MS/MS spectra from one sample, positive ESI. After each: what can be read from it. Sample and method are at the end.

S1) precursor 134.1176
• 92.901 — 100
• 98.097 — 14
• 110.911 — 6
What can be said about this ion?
The ion is C6H16NO2+. Some main peaks are unassigned, so the spectrum may be mixed. Collision energy 30.

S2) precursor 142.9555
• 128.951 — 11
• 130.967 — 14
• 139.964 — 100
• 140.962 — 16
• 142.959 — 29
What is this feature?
Reads as inorganic or metal-containing ion. (p = 0.65).

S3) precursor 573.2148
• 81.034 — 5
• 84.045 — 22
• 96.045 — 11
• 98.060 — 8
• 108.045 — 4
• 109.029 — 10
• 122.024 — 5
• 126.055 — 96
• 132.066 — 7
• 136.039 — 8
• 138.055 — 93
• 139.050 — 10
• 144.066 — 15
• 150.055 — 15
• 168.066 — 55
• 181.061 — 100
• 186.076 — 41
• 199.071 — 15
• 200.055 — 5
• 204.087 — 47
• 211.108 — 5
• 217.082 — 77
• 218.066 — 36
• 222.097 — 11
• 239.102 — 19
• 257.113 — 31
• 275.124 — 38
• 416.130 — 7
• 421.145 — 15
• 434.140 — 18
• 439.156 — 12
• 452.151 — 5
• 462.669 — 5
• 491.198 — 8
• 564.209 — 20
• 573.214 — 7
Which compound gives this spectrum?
[2M+Na]+ of C10H17N3O6; a weak lead is Norophthalmic acid, CC(NC(=O)CCC(N)C(=O)O)C(=O)NCC(=O)O or something close to it. This ion alone may not settle the call. (p = 0.54). Collision energy 30.
Peak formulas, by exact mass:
81.034 = C5H5O+
84.045 = C4H6NO+
96.045 = C5H6NO+
98.060 = C5H8NO+
108.045 = C6H6NO+
109.029 = C6H5O2+
122.024 = C6H4NO2+
126.055 = C6H8NO2+
132.066 = C5H10NO3+
136.039 = C7H6NO2+
138.055 = C7H8NO2+
139.050 = C6H7N2O2+
144.066 = C6H10NO3+
150.055 = C8H8NO2+
168.066 = C8H10NO3+
181.061 = C8H9N2O3+
211.108 = C10H15N2O3+
275.124 = C10H16N6NaO2+
416.130 = C14H23N3NaO10+
434.140 = C14H25N3NaO11+
452.151 = C14H27N3NaO12+
491.198 = C17H32N4NaO11+
573.214 = C20H34N6NaO12+ (precursor)

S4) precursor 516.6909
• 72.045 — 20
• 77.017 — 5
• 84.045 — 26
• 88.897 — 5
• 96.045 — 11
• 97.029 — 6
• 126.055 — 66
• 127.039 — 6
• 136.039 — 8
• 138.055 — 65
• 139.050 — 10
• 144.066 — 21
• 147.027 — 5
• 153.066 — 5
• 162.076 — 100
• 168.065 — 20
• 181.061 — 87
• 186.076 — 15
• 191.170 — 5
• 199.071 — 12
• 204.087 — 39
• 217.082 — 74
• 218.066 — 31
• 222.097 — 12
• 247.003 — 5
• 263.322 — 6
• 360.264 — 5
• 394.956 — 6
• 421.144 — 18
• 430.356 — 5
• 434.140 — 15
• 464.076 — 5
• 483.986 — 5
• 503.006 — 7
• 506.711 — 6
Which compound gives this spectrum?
By mass alone: 144.066 C6H10NO3+, 139.050 C6H7N2O2+, 138.055 C7H8NO2+, 136.039 C7H6NO2+, 127.039 C6H7O3+, 126.055 C6H8NO2+, 97.029 C5H5O2+, 96.045 C5H6NO+, 84.045 C4H6NO+, 72.045 C3H6NO+. Collision energy 30.

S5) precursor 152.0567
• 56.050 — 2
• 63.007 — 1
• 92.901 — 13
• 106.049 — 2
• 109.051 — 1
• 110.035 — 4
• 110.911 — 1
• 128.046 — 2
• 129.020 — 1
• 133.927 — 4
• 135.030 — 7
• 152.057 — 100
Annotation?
Tentative composition C5H6N5O+. The call may need more than this one scan. Collision energy 30.

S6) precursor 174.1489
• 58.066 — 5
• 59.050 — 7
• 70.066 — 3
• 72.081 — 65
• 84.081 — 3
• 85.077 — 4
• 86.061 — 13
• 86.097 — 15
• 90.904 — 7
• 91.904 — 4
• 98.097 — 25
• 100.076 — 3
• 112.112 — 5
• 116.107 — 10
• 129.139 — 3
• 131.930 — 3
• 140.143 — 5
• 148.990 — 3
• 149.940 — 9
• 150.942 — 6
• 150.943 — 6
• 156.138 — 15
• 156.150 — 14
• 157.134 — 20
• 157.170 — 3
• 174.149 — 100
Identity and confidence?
Ion C9H20NO2+, likely [M+H]+ of C9H19NO2; structure open. (p = 0.83). Collision energy 30.
Peak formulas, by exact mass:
58.066 = C3H8N+
59.050 = C3H7O+
70.066 = C4H8N+
72.081 = C4H10N+
84.081 = C5H10N+
86.061 = C4H8NO+
86.097 = C5H12N+
98.097 = C6H12N+
100.076 = C5H10NO+
112.112 = C7H14N+
116.107 = C6H14NO+
156.138 = C9H18NO+
174.149 = C9H20NO2+ (precursor)

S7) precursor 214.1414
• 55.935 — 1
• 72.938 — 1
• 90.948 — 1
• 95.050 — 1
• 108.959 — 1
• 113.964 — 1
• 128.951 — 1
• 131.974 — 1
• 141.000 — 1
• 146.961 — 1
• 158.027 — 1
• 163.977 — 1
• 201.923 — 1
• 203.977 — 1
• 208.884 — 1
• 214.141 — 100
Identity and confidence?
The ion is C9H21NNaO3+. This ion alone may not settle the call. Collision energy 30.

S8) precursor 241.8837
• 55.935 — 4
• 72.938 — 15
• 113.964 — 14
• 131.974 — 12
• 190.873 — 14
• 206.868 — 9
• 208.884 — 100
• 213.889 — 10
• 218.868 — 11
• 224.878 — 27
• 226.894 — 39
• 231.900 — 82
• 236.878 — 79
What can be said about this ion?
Reads as inorganic or metal-containing ion. (p = 0.80). Collision energy 30.

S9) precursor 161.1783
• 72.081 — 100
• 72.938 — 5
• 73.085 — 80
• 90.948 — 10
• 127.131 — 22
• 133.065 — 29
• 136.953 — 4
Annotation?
By mass alone: 72.081 C4H10N+. Collision energy 30.

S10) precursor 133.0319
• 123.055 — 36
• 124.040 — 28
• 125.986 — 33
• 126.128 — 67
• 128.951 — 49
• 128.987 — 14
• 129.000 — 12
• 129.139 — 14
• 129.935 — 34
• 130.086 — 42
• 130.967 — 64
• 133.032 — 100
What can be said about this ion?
The ion is C5H9O2S+. A better scan would help confirm this.

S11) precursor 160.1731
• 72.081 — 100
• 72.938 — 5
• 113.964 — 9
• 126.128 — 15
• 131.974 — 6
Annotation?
Not annotated. Collision energy 30.

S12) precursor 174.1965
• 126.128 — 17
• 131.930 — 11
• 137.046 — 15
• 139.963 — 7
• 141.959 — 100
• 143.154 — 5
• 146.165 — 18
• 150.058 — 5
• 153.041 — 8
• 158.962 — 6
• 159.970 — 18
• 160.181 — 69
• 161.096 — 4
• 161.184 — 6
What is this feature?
The ion is C9H24N3+. A better scan would help confirm this. Some main peaks are unassigned, so the spectrum may be mixed.

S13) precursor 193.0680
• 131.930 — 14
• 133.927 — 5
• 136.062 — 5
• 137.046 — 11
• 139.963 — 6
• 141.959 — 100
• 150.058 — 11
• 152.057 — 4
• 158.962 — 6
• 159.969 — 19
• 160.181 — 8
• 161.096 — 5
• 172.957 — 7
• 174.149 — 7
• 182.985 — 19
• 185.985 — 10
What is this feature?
Not annotated.

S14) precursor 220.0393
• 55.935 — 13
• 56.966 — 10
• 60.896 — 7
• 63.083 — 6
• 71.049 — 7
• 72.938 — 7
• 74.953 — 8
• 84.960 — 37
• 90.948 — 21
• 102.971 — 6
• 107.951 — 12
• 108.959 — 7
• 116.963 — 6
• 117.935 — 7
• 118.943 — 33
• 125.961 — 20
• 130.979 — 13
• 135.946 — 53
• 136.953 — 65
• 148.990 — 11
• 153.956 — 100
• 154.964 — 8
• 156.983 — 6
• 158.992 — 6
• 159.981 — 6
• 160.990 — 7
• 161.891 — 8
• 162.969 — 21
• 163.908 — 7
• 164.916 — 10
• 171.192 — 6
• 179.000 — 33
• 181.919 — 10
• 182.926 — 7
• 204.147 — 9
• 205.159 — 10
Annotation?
Reads as inorganic or metal-containing ion. (p = 0.80). Collision energy 30.

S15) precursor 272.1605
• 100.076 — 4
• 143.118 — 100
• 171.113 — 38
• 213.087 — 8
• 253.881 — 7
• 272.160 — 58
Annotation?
Tentative composition C12H22N3O4+. (p = 0.55). Collision energy 30.
Peak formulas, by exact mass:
100.076 = C5H10NO+
143.118 = C7H15N2O+
171.113 = C8H15N2O2+
213.087 = C9H13N2O4+
272.160 = C12H22N3O4+ (precursor)
